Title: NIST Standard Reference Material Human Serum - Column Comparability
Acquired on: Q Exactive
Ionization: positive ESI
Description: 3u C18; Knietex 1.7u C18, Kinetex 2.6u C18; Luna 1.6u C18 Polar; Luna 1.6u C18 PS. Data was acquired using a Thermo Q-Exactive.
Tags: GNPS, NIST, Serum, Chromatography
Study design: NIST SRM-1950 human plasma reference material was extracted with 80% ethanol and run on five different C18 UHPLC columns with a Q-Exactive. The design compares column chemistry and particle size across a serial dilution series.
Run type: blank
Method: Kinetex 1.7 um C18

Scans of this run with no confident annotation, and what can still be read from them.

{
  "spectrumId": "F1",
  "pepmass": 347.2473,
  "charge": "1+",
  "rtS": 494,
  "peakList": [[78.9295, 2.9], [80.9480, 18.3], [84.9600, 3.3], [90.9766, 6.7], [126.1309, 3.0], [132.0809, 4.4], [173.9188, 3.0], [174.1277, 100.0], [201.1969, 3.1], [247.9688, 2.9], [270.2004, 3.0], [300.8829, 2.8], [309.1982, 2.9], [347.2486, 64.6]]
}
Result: The ion is C24H31N2+. A better scan would help confirm this. Estimated probability 0.94.
Assigned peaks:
- m/z 347.2486 C24H31N2+ precursor
- m/z 174.1277 C12H16N+
- m/z 132.0809 C9H10N+

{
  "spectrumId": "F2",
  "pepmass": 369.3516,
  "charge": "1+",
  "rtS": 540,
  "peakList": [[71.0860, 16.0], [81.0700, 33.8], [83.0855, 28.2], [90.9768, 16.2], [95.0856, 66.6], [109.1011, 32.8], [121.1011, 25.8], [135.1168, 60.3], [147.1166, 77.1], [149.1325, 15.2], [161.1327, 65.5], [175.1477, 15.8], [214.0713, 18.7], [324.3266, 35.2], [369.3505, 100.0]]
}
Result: [M+H-2H2O]+ of C27H48O2; a weak lead is 5-beta-cholestan-3-beta,6-beta-diol, CC(C)CCCC(C)C1CCC2C3CC(O)C4CC(O)CCC4(C)C3CCC12C or something close to it. Class: Steroids and steroid derivatives. Estimated probability 0.67.
Assigned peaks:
- m/z 369.3505 C27H45+ precursor
- m/z 175.1477 C13H19+
- m/z 161.1327 C12H17+
- m/z 149.1325 C11H17+
- m/z 147.1166 C11H15+
- m/z 135.1168 C10H15+
- m/z 121.1011 C9H13+
- m/z 109.1011 C8H13+
- m/z 95.0856 C7H11+
- m/z 83.0855 C6H11+
- m/z 81.0700 C6H9+
- m/z 71.0860 C5H11+

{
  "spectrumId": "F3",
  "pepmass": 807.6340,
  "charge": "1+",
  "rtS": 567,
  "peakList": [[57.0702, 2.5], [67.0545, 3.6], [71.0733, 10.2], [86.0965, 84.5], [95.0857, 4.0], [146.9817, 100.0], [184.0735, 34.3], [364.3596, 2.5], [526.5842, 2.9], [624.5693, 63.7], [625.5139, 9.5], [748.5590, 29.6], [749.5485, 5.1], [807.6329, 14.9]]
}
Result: Tentatively the lipid SM 40:2;O2 (C45H89N2O6P, [M+Na]+). Estimated probability 0.61.
Assigned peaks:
- m/z 807.6329 C45H89N2NaO6P+ precursor
- m/z 748.5590 C42H80NNaO6P+ (loss of C3H9N)
- m/z 146.9817 C2H5NaO4P+
- m/z 95.0857 C7H11+
- m/z 86.0965 C5H12N+

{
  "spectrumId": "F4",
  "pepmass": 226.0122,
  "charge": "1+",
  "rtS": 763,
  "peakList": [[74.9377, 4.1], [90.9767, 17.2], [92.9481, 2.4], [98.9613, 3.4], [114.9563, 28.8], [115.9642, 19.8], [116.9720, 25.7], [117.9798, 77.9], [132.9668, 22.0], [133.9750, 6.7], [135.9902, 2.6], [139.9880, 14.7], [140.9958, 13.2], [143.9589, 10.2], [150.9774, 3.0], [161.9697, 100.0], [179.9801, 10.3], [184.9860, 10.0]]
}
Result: Likely inorganic or metal-containing ion. Estimated probability 0.80.

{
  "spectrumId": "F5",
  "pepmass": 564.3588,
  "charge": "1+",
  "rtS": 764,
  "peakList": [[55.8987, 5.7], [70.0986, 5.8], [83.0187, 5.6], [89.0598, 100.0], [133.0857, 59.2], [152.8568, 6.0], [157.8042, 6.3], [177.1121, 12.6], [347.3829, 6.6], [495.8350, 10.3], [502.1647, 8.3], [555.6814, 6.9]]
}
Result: Ranked ion formulas (unconfirmed): C28H56NO6P2+ (score 0.14, explains 53%).

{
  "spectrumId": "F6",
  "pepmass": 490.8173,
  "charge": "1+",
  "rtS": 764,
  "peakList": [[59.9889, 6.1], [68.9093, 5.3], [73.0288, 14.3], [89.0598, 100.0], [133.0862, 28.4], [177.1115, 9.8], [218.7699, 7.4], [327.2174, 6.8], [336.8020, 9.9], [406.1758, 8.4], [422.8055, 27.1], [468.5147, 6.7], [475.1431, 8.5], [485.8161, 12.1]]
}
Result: No confident match or formula.

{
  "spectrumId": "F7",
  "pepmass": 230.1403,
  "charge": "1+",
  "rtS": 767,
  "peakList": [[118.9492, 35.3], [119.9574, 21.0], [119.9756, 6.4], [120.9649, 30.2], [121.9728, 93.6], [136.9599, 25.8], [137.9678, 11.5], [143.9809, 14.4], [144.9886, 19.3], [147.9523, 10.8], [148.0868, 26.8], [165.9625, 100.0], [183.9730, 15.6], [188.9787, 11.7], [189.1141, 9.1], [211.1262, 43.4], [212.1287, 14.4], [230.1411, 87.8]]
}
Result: Best ion formula, uncertain: C12H16N5+. A better scan would help confirm this. Much of the strong signal is not assigned to this ion.
